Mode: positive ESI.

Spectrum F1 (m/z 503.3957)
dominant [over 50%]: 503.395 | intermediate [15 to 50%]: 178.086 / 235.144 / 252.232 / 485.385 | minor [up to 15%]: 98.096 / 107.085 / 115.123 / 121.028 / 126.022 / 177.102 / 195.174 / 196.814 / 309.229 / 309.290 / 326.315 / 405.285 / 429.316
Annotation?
Tentative composition C29H51N4O3+. Estimated probability 0.74. Observed at 3.7 min.
Assigned peaks: 503.395 precursor; 485.385 C29H49N4O2+ (loss of H2O); 405.285 C22H37N4O3+ (loss of C7H14); 326.315 C19H40N3O+ (loss of C10H11NO2); 309.290 C19H37N2O+ (loss of C10H14N2O2); 309.229 C16H29N4O2+ (loss of C13H22O); 252.232 C16H30NO+; 235.144 C13H19N2O2+; 195.174 C13H23O+; 178.086 C10H12NO2+; 177.102 C10H13N2O+; 121.028 C7H5O2+; 115.123 C6H15N2+; 107.085 C8H11+; 98.096 C6H12N+
Candidates for C29H50N4O3 [M+H]+, with the chance of each: CCCCCCCCC(C(N)=O)C(CCCCN)CN1CC(=O)N(C23CC4CC(CC(C4)C2)C3)C1=O: 10%; not listed: 90%

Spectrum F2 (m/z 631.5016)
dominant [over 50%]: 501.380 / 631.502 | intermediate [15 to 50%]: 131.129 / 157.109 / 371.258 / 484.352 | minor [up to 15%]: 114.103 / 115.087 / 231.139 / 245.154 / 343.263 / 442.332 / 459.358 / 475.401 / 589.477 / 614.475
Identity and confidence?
Losses from the precursor: NH3 to 614.475. Low-mass fragments fit 131.129 C5H15N4+. Observed at 3.7 min.

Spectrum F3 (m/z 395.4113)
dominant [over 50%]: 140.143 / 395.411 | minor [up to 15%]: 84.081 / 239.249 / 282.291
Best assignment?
[M+H]+ of C24H50N4, probably HALS: 61260-55-7, CC1(C)CC(NCCCCCCNC2CC(C)(C)NC(C)(C)C2)CC(C)(C)N1. Estimated probability 0.74. Observed at 3.8 min.
Assigned peaks: 395.411 precursor; 282.291 C17H36N3+ (loss of C7H15N); 239.249 C15H31N2+ (*CCCCCCNC1CC(C)(C)NC(C)(C)C1); 140.143 C9H18N+ (*C1CC(C)(C)NC(C)(C)C1); 84.081 C5H10N+ tetrahydropyridinium (piperidine type)
Candidates for C24H50N4 [M+H]+, with the chance of each: HALS: 61260-55-7, CC1(C)CC(NCCCCCCNC2CC(C)(C)NC(C)(C)C2)CC(C)(C)N1: 74%; CC1NC(C)(C)CC(NCCCCCCNC2CC(C)(C)NC(C)C2C)C1C: 5%; not listed: 21%

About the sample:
Source: Tunicata
Instrument: 6545 Q-TOF LC/MS
Preparation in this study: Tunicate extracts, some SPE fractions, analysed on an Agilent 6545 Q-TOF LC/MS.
Method: Agilent 6545 Q-TOF LC/MS
Material: tunicate
Project: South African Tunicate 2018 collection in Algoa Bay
